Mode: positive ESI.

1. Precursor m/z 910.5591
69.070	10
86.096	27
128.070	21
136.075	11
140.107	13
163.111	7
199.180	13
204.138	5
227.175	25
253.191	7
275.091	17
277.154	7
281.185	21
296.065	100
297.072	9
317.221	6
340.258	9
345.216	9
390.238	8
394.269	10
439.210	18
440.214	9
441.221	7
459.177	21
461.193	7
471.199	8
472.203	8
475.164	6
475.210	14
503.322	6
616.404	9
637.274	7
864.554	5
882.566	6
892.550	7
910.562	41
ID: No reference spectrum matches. No confident formula. Fragments with one fitting formula: 163.111 C11H15O+, 140.107 C8H14NO+, 136.075 C8H10NO+, 128.070 C6H10NO2+, 86.096 C5H12N+, 69.070 C5H9+. Observed at 372 s.

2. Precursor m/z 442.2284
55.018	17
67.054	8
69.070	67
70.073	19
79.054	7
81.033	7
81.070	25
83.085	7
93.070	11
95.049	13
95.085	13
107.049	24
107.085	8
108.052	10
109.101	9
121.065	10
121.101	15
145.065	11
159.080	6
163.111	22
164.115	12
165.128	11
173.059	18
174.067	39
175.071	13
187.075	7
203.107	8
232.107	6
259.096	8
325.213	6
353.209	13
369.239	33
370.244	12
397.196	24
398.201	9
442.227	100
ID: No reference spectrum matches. No confident formula. Fragments with one fitting formula: 163.111 C11H15O+, 121.101 C9H13+, 121.065 C8H9O+, 109.101 C8H13+, 107.085 C8H11+, 107.049 C7H7O+, 95.085 C7H11+, 95.049 C6H7O+, 93.070 C7H9+, 83.085 C6H11+, 81.070 C6H9+, 81.033 C5H5O+, 79.054 C6H7+, 69.070 C5H9+, 67.054 C5H7+, 55.018 C3H3O+. Observed at 372 s.

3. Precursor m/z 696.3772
69.033	5	C4H5O+
71.085	41	C5H11+
97.028	4
99.080	100	C6H11O+
100.084	4
109.028	8	C6H5O2+
127.039	22	C6H7O3+
145.049	3
225.112	4
243.122	5	C12H19O5+
261.133	19	C12H21O6+
285.133	15	C14H21O6+
ID: C32H58NO15+; most likely C32H54O15 as [M+NH4]+. No structure assigned. Observed at 373 s.

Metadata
Species: Alternaria
Instrument: Q Exactive
Sample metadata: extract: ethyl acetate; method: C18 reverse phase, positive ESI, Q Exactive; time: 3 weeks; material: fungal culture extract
Title: Chemical and Genetic Fungal Diversity
Tags: LCMS, ALTERNARIA
Accession: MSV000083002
